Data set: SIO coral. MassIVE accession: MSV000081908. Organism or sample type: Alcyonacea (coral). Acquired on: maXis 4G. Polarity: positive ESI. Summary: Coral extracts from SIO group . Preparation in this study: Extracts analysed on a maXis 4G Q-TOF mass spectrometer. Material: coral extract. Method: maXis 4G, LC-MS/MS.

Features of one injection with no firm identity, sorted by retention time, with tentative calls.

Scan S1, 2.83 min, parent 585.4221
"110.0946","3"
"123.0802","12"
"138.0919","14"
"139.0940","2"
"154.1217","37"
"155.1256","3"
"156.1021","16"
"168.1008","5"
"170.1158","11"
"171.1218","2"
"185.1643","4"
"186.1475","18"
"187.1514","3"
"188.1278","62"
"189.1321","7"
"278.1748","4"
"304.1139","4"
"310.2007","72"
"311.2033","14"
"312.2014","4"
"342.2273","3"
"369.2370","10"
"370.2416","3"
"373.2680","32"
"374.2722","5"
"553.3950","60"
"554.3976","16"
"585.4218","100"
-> [M+H]+ of C30H56N4O7; a weak lead is CCC(C)C(C(CC(=O)N1CCCC1C(OC)C(C)C(=O)O)OC)N(C)C(=O)C(NC(=O)C(NC)C(C)C)C(C)C or something close to it. Class: Peptidomimetics. (p = 0.52).
Annotated peaks: 123.0802 = C8H11O+; 154.1217 = C9H16NO+; 156.1021 = C8H14NO2+; 168.1008 = C9H14NO2+; 185.1643 = C10H21N2O+; 186.1475 = C10H20NO2+; 188.1278 = C9H18NO3+; 278.1748 = C16H24NO3+; 304.1139 = C11H18N3O7+; 310.2007 = C17H28NO4+; 312.2014 = C13H30NO7+; 342.2273 = C18H32NO5+; 369.2370 = C19H33N2O5+; 373.2680 = C19H37N2O5+; 553.3950 = C29H53N4O6+ (loss of CH4O); 585.4218 = C30H57N4O7+ precursor
Possible structures for C30H56N4O7 [M+H]+ (probability): 0.41 CCC(C)C(C(CC(=O)N1CCCC1C(OC)C(C)C(=O)O)OC)N(C)C(=O)C(NC(=O)C(NC)C(C)C)C(C)C; 0.05 CCC(C)C(C(CC(=O)N1CCCC1C(OC)C(C)C(=O)O)OC)N(C)C(=O)C(NC(=O)C(C)(C)N(C)C)C(C)C; 0.54 something else

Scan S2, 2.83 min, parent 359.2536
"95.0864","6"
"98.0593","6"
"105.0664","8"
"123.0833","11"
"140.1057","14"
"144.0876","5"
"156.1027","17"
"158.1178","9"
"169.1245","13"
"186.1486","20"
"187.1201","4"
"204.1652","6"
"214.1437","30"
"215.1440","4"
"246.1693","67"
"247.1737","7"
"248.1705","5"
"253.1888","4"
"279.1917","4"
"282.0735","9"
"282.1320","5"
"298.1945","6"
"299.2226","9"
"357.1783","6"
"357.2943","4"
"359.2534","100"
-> Low-mass fragments fit 158.1178 C8H16NO2+. Formula candidates: C18H35N2O5+ 0.41. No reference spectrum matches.

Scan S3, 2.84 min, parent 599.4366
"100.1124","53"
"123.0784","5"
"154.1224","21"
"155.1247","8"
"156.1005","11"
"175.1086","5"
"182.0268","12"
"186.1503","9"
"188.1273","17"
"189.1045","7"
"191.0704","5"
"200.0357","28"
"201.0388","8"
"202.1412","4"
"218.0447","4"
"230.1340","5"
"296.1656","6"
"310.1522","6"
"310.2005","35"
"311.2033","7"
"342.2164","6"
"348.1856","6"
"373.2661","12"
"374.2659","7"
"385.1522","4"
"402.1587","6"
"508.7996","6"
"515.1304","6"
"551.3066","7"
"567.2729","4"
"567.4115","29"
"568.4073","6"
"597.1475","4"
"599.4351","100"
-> Losses from the precursor: CH4O to 567.4115. Low-mass fragments fit 154.1224 C9H16NO+, 100.1124 C6H14N+. No formula scored well. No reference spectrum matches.

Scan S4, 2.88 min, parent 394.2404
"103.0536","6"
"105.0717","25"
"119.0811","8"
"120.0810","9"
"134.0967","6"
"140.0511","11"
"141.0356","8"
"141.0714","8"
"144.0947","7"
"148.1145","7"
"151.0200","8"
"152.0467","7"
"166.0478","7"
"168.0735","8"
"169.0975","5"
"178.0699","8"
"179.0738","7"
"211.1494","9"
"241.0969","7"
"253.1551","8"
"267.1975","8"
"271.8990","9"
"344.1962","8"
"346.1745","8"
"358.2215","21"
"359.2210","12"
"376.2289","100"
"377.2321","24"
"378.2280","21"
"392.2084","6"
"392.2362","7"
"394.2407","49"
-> Losses from the precursor: H2O to 376.2289. Low-mass fragments fit 134.0967 C9H12N+, 120.0810 C8H10N+, 119.0811 C4H11N2O2+, 103.0536 C8H7+. No formula scored well. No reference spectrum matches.

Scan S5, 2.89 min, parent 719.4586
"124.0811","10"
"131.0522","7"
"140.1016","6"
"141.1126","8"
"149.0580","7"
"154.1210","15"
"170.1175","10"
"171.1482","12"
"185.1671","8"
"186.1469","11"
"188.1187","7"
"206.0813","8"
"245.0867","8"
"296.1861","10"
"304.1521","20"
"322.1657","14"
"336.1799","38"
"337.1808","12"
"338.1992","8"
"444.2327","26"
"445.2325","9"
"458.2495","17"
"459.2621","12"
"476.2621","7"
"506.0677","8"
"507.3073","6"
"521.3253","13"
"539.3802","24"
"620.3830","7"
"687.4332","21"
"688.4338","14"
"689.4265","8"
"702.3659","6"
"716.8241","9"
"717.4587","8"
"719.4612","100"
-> Ion C38H63N4O9+, likely [M+H]+ of C38H62N4O9; structure open. (p = 0.86).
Annotated peaks: 141.1126 = C6H13N4+; 149.0580 = C7H7N3O+•; 170.1175 = C9H16NO2+; 171.1482 = C9H19N2O+; 188.1187 = C13H16O+•; 206.0813 = C11H12NO3+; 296.1861 = C16H26NO4+; 322.1657 = C20H22N2O2+•; 336.1799 = C18H26NO5+; 338.1992 = C21H26N2O2+•; 444.2327 = C20H34N3O8+; 445.2325 = C24H33N2O6+; 458.2495 = C21H36N3O8+; 459.2621 = C26H37NO6+•; 476.2621 = C26H38NO7+; 507.3073 = C27H43N2O7+; 620.3830 = C37H52N2O6+•; 687.4332 = C37H59N4O8+ (loss of CH4O)

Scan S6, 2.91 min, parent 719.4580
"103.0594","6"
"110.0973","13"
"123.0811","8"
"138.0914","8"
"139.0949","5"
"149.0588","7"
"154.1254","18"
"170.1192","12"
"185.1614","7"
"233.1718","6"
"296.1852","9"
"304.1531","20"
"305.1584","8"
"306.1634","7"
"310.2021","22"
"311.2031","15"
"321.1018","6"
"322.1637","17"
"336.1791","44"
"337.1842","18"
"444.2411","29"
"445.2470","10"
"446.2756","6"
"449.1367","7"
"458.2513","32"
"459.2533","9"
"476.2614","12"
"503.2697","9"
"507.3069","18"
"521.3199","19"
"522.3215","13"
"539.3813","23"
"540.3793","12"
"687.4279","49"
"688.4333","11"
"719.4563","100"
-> Ion C38H63N4O9+, likely [M+H]+ of C38H62N4O9; structure open. Class: Peptidomimetics. (p = 0.89).
Annotated peaks: 138.0914 = C8H12NO+; 149.0588 = C9H9O2+; 296.1852 = C16H26NO4+; 304.1531 = C17H22NO4+; 306.1634 = C12H24N3O6+; 310.2021 = C20H26N2O+•; 322.1637 = C17H24NO5+; 336.1791 = C18H26NO5+; 458.2513 = C26H36NO6+; 476.2614 = C26H38NO7+; 503.2697 = C22H39N4O9+; 507.3069 = C27H43N2O7+; 521.3199 = C28H45N2O7+; 687.4279 = C37H59N4O8+ (loss of CH4O); 719.4563 = C38H63N4O9+ precursor

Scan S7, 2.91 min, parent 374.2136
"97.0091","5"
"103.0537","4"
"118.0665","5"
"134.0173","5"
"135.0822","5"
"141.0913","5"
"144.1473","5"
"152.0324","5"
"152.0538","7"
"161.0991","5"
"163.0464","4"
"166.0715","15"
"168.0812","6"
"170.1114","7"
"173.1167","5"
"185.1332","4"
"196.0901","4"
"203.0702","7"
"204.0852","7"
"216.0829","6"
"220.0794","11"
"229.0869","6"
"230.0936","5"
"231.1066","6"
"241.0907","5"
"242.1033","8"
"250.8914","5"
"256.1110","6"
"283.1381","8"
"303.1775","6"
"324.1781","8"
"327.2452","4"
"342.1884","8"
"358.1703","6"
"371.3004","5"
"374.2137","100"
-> Low-mass fragments fit 141.0913 C8H13O2+, 103.0537 C8H7+. No formula scored well. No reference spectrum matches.

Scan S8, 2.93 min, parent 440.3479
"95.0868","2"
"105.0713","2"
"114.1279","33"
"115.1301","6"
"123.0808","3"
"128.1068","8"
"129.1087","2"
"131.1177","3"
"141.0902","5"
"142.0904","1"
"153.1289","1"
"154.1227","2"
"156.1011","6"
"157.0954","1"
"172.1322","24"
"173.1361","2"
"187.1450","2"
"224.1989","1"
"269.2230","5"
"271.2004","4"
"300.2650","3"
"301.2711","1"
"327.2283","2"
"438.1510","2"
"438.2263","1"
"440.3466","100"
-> Low-mass fragments fit 154.1227 C9H16NO+, 131.1177 C6H15N2O+, 128.1068 C7H14NO+, 123.0808 C8H11O+, 114.1279 C7H16N+. Formula candidates: C24H46N3O4+ 0.40. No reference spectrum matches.
